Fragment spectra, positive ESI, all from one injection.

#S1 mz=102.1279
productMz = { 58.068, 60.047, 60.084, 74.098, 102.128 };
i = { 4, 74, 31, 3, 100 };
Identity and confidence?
Best ion formula, uncertain: C6H16N+. RT = 7.8 min

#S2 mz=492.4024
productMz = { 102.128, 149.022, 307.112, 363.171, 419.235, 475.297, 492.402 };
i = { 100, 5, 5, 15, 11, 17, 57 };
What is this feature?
Ranked ion formulas (unconfirmed): C30H54NO4+, score 0.23. Low-mass fragments fit 102.128 C6H16N+. RT = 7.8 min

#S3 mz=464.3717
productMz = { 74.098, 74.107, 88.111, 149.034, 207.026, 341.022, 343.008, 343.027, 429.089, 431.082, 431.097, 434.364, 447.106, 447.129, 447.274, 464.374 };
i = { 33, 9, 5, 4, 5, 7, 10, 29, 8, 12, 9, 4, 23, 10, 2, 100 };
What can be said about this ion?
Precursor loses CH2O to 434.364. Low-mass fragments fit 88.111 C5H14N+. RT = 7.8 min

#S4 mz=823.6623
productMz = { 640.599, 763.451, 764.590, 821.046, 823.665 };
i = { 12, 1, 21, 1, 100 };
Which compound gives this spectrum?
C46H93N2NaO6P+; most likely C46H93N2O6P as [M+Na]+. No structure assigned. (p = 0.87). RT = 8.0 min.
Peak formulas, by exact mass: 823.665 C46H93N2NaO6P+ (precursor) | 764.590 C43H84NNaO6P+ (C3H9N lost)

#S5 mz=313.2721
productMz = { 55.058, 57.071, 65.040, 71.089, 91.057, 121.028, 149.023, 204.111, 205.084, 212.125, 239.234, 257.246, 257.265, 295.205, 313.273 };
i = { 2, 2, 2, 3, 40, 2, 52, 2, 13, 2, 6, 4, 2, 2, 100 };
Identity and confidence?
The ion is C19H37O3+. This scan alone may not settle the call. RT = 8.0 min

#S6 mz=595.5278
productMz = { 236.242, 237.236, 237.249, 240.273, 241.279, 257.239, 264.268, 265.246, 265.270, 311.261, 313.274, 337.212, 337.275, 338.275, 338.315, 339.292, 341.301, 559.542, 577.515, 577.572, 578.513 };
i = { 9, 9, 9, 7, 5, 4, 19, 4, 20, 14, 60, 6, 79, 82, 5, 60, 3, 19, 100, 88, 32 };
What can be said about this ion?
The ion is C37H71O5+. This scan alone may not settle the call. RT = 8.0 min

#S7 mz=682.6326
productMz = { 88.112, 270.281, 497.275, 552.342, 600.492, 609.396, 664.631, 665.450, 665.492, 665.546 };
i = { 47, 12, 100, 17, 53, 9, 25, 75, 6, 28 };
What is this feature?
Best ion formula, uncertain: C42H84NO5+. RT = 8.0 min

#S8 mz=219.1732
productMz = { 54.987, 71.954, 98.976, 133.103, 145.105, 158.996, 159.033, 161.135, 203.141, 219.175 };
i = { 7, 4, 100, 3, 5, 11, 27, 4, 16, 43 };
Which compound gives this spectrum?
Best ion formula, uncertain: C15H23O+. This spectrum alone may not be enough to confirm it. Some main peaks are unassigned, so the spectrum may be mixed. RT = 8.1 min

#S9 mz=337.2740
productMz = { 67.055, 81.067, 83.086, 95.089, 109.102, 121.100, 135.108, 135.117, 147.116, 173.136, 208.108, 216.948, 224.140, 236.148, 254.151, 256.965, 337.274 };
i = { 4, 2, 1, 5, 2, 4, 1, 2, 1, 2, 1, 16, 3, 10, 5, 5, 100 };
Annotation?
The ion is C21H37O3+. Possibly formed in the source. RT = 8.1 min

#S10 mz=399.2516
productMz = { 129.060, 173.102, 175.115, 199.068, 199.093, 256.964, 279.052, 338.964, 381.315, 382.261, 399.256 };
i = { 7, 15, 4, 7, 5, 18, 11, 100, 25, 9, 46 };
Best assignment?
Best ion formula, uncertain: C18H40O7P+. Some main peaks are unassigned, so the spectrum may be mixed. RT = 8.1 min

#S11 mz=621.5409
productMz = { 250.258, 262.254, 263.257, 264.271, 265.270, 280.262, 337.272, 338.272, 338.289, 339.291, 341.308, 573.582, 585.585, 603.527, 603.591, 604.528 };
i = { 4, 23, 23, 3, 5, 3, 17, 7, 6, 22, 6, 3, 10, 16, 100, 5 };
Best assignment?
Best ion formula, uncertain: C39H73O5+. Some main peaks are unassigned, so the spectrum may be mixed. RT = 8.1 min

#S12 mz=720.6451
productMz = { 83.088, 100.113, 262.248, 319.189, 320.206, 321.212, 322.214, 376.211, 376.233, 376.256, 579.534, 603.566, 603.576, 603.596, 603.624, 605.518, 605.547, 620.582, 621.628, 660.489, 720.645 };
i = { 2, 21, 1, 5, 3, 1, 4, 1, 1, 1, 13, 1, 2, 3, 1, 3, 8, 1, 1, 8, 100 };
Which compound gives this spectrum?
Best ion formula, uncertain: C45H86NO5+. This scan alone may not settle the call. RT = 8.1 min

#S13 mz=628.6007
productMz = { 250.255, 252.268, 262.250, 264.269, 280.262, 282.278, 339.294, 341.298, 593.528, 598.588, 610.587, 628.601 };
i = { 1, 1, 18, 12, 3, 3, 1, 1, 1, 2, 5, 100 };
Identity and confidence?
The ion is C42H78NO2+. This scan alone may not settle the call. RT = 8.1 min

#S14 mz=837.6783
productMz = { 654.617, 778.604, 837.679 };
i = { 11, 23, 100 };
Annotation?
Likely the lipid SM 42:1;O2 (C47H95N2O6P, [M+Na]+). (p = 0.86). RT = 8.2 min.
Peak formulas, by exact mass: 837.679 C47H95N2NaO6P+ (precursor) | 778.604 C44H86NNaO6P+ (C3H9N lost)

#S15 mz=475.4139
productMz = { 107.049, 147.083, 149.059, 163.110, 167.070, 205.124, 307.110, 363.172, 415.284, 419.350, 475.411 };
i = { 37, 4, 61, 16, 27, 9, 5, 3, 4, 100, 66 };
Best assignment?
Tentatively octadecyl 3-(3-tert-butyl-4-hydroxyphenyl)propanoate, CCCCCCCCCCCCCCCCCCOC(=O)CCc1ccc(O)c(C(C)(C)C)c1 or a related isomer (C31H54O3, [M+H]+). Likely class: Fatty Acyls. (p = 0.58). RT = 8.2 min.
Peak formulas, by exact mass: 475.411 C31H55O3+ (precursor) | 419.350 C27H47O3+ (C4H8 lost) | 167.070 C9H11O3+ | 149.059 C9H9O2+ | 107.049 C7H7O+
Candidates for C31H54O3 [M+H]+, with the chance of each: octadecyl 3-(3-tert-butyl-4-hydroxyphenyl)propanoate, CCCCCCCCCCCCCCCCCCOC(=O)CCc1ccc(O)c(C(C)(C)C)c1: 58% | tetradecyl 3-(3,5-ditert-butyl-4-hydroxyphenyl)propanoate, CCCCCCCCCCCCCCOC(=O)CCc1cc(C(C)(C)C)c(O)c(C(C)(C)C)c1: 6% | octadecan-2-yl 3-(3-tert-butyl-4-hydroxyphenyl)propanoate, CCCCCCCCCCCCCCCCC(C)OC(=O)CCc1ccc(O)c(C(C)(C)C)c1: 4% | octadecyl 3-(2-tert-butyl-4-hydroxyphenyl)propanoate, CCCCCCCCCCCCCCCCCCOC(=O)CCc1ccc(O)cc1C(C)(C)C: 4% | none of these: 28%

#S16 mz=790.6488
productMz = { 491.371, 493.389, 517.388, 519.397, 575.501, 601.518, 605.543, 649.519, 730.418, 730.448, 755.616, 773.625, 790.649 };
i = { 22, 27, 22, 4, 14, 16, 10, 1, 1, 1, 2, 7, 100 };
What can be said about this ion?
Best ion formula, uncertain: C48H88NO7+. RT = 8.3 min.
Peak formulas, by exact mass: 790.649 C48H88NO7+ (precursor) | 773.625 C48H85O7+ (NH3 lost) | 755.616 C48H83O6+ (H2O + NH3 lost) | 601.518 C39H69O4+ | 575.501 C37H67O4+ | 517.388 C32H53O5+ | 493.389 C30H53O5+ | 491.371 C30H51O5+

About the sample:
Organism or sample type: Homo sapiens
Material: plasma
Title: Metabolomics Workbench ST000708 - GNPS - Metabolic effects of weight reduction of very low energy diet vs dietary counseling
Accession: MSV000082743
